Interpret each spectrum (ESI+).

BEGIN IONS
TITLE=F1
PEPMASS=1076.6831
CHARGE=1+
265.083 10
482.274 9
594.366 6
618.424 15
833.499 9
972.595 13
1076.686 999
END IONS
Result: [M+Na]+ of C53H95N7O14; a weak lead is CC(C)CCCCCCCCCC(O)CC(=O)NC(CCC(=O)O)C(=O)NC(CC(C)C)C(=O)NC(CC(C)C)C(=O)NC(C(=O)NC(CC(=O)O)C(=O)NC(CC(C)C)C(=O)NC(CC(C)C)C(=O)O)C(C)C or something close to it. This ion alone may not settle the call. Retention time: 2.6 min.

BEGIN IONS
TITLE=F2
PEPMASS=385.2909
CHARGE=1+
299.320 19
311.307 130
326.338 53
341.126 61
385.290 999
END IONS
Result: The ion is C20H42NaO5+. This ion alone may not settle the call. Retention time: 2.6 min.

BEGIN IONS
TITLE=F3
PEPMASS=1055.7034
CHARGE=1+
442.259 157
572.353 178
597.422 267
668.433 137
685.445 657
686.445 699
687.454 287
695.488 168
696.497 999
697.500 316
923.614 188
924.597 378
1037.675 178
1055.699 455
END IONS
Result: [M+H]+ of C53H95N7O14; a weak lead is CC(C)CCCCCCCCCC(O)CC(=O)NC(CCC(=O)O)C(=O)NC(CC(C)C)C(=O)NC(CC(C)C)C(=O)NC(C(=O)NC(CC(=O)O)C(=O)NC(CC(C)C)C(=O)NC(CC(C)C)C(=O)O)C(C)C or something close to it. What was isolated is the M+1 isotope of that ion. Retention time: 2.6 min.

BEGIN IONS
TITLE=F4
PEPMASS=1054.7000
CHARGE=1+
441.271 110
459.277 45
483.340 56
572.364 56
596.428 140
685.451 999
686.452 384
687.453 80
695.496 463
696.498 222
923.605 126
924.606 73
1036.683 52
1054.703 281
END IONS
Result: [M+H]+ of C53H95N7O14; a weak lead is CC(C)CCCCCCCCCC(O)CC(=O)NC(CCC(=O)O)C(=O)NC(CC(C)C)C(=O)NC(CC(C)C)C(=O)NC(C(=O)NC(CC(=O)O)C(=O)NC(CC(C)C)C(=O)NC(CC(C)C)C(=O)O)C(C)C or something close to it. Retention time: 2.6 min.
Possible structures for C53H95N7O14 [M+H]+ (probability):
Gageostatin B, CCC(C)CC(C)CCCCCC(O)CC(=O)NC(CCC(=O)O)C(=O)NC(CC(C)C)C(=O)NC(CC(C)C)C(=O)NC(C(=O)NC(CC(=O)O)C(=O)NC(CC(C)C)C(=O)NC(CC(C)C)C(=O)O)C(C)C, p=0.17
CCC(C)CCCCCCCCC(O)CC(=O)NC(CCC(=O)O)C(=O)NC(CC(C)C)C(=O)NC(CC(C)C)C(=O)NC(C(=O)NC(CC(=O)O)C(=O)NC(CC(C)C)C(=O)NC(CC(C)C)C(=O)O)C(C)C, p=0.10
CC(C)CCCCCCCCCC(O)CC(=O)NC(CCC(=O)O)C(=O)NC(CC(C)C)C(=O)NC(CC(C)C)C(=O)NC(C(=O)NC(CC(=O)O)C(=O)NC(CC(C)C)C(=O)NC(CC(C)C)C(=O)O)C(C)C, p=0.04
none of these, p=0.69

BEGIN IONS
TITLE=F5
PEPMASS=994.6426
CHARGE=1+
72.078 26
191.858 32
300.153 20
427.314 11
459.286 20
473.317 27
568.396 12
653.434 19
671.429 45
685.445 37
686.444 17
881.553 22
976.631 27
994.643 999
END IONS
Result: Precursor loses H2O to 976.631. Ion C50H88N7O13+, likely [M+H]+ of C50H87N7O13; structure open. A better scan would help confirm this. Retention time: 2.7 min.
Possible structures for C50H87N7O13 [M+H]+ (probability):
CCCCCCCCCC1CC(=O)NC(CCC(=O)O)C(=O)NC(CC(C)C)C(=O)NC(CC(C)C)C(=O)NC(C(C)C)C(=O)NC(CC(=O)O)C(=O)NC(CC(C)C)C(=O)NC(CC(C)C)C(=O)O1, p=0.13
Lipopeptide NO, CC(C)CCCCCCC1CC(=O)NC(CCC(=O)O)C(=O)NC(CC(C)C)C(=O)NC(CC(C)C)C(=O)NC(C(C)C)C(=O)NC(CC(=O)O)C(=O)NC(CC(C)C)C(=O)NC(CC(C)C)C(=O)O1, p=0.08
none of these, p=0.79

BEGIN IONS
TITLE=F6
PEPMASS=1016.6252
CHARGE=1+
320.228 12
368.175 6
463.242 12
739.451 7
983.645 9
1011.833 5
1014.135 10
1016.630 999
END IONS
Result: Ion C50H87N7NaO13+, likely [M+Na]+ of C50H87N7O13; structure open. A better scan would help confirm this. Retention time: 2.7 min.
Possible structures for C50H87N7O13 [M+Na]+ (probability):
Lipopeptide NO, CC(C)CCCCCCC1CC(=O)NC(CCC(=O)O)C(=O)NC(CC(C)C)C(=O)NC(CC(C)C)C(=O)NC(C(C)C)C(=O)NC(CC(=O)O)C(=O)NC(CC(C)C)C(=O)NC(CC(C)C)C(=O)O1, p=0.33
CCCCCCCCCC1CC(=O)NC(CCC(=O)O)C(=O)NC(CC(C)C)C(=O)NC(CC(C)C)C(=O)NC(C(C)C)C(=O)NC(CC(=O)O)C(=O)NC(CC(C)C)C(=O)NC(CC(C)C)C(=O)O1, p=0.13
none of these, p=0.54

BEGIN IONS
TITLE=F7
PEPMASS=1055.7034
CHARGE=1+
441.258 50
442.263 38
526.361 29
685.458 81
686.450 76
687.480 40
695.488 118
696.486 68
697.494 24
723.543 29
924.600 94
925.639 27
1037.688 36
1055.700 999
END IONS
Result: Precursor loses H2O to 1037.688. [M+H]+ of C53H95N7O14; a weak lead is CC(C)CCCCCCCCCC(O)CC(=O)NC(CCC(=O)O)C(=O)NC(CC(C)C)C(=O)NC(CC(C)C)C(=O)NC(C(=O)NC(CC(=O)O)C(=O)NC(CC(C)C)C(=O)NC(CC(C)C)C(=O)O)C(C)C or something close to it. What was isolated is the M+1 isotope of that ion. Retention time: 2.6 min.

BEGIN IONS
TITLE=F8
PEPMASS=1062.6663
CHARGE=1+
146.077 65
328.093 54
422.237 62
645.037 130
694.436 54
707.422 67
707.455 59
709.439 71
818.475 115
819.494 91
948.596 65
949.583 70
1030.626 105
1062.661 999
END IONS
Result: Ion formula probably C52H93N7NaO14+. This ion alone may not settle the call. Retention time: 2.6 min.

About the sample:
Sample origin: Antarctic bacteria
MS platform: Agilent QTOF
Sample: treatment: sodium nitroprusside (SNP); medium: IMA
Title: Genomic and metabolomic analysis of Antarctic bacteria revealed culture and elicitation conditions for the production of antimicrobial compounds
